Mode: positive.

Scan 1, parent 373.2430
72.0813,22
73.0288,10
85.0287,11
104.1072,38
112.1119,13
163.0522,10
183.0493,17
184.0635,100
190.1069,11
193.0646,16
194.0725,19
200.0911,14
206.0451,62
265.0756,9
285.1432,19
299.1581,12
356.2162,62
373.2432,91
Neutral losses: NH3 to 356.2162. Assigned ions: 356.2162 C17H30N3O5+, 104.1072 C5H14NO+, 72.0813 C4H10N+. Ion formula probably C17H33N4O5+. (p = 0.57). tR 1.5 min.

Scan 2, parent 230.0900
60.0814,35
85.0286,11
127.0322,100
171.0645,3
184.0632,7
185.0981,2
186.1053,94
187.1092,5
Fragments with one fitting formula: 85.0286 C4H5O2+, 60.0814 C3H10N+. No confident formula. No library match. tR 1.5 min.

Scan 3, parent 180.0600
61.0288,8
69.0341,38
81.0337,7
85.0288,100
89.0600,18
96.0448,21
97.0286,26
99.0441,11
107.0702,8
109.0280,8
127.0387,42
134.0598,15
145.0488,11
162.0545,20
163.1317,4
No confident formula. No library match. tR 1.6 min.

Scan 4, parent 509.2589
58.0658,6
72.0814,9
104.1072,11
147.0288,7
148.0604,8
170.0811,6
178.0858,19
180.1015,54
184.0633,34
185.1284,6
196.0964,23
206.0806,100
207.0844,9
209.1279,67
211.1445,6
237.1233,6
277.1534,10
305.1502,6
Fragments: 209.1279 C11H17N2O2+, 206.0806 C11H12NO3+, 196.0964 C10H14NO3+, 180.1015 C10H14NO2+. [M+H]+ of C24H36N4O8; a weak lead is CCC1(C)Oc2cc(ccc2OC)C(O)C(NC)C(=O)NC(C(C)C)C(=O)NC1C(=O)NCC(=O)O or something close to it. (p = 0.51). tR 1.6 min.
Possible structures for C24H36N4O8 [M+H]+ (probability): CCC1(C)Oc2cc(ccc2OC)C(O)C(NC)C(=O)NC(C(C)C)C(=O)NC1C(=O)NCC(=O)O, p=0.24; CCC1(C)Oc2cc(ccc2O)C(O)C(N(C)C)C(=O)NC(C(C)C)C(=O)NC1C(=O)NCC(=O)O (in silico), p=0.08; other, p=0.68

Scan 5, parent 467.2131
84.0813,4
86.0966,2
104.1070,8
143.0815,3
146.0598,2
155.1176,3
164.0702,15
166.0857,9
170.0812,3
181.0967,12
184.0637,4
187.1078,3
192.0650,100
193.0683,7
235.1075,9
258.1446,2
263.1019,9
Fragments with one fitting formula: 104.1070 C5H14NO+. Candidate ion formulas, none certain: C21H31N4O8+ (score 0.13, explains 98%). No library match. tR 1.6 min.

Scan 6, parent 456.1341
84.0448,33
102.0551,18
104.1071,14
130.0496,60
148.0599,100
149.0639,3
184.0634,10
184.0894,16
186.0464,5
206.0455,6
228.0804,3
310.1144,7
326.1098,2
Assigned ions: 310.1144 C11H20NO9+, 148.0599 C5H10NO4+, 130.0496 C5H8NO3+, 104.1071 C5H14NO+, 102.0551 C4H8NO2+, 84.0448 C4H6NO+. Ion formula probably C16H26NO14+. (p = 0.58). tR 1.6 min.

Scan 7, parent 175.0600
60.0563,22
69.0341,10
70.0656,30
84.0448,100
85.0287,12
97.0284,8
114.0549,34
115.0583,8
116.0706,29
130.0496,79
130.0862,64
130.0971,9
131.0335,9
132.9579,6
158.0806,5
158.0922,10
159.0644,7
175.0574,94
Fragments with one fitting formula: 130.0496 C5H8NO3+, 114.0549 C5H8NO2+, 84.0448 C4H6NO+. No confident formula. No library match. tR 1.7 min.

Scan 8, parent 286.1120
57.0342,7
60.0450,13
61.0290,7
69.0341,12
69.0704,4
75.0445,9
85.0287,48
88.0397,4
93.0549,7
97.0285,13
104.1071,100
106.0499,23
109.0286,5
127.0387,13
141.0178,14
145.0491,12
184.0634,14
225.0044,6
Neutral losses: C6H12O6 to 106.0499. Ion formula probably C9H20NO9+. This scan alone may not settle the call. (p = 0.79). tR 1.8 min.

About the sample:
Listed for the study as a whole: Bacteria, Fungi
MS platform: Q Exactive Plus
This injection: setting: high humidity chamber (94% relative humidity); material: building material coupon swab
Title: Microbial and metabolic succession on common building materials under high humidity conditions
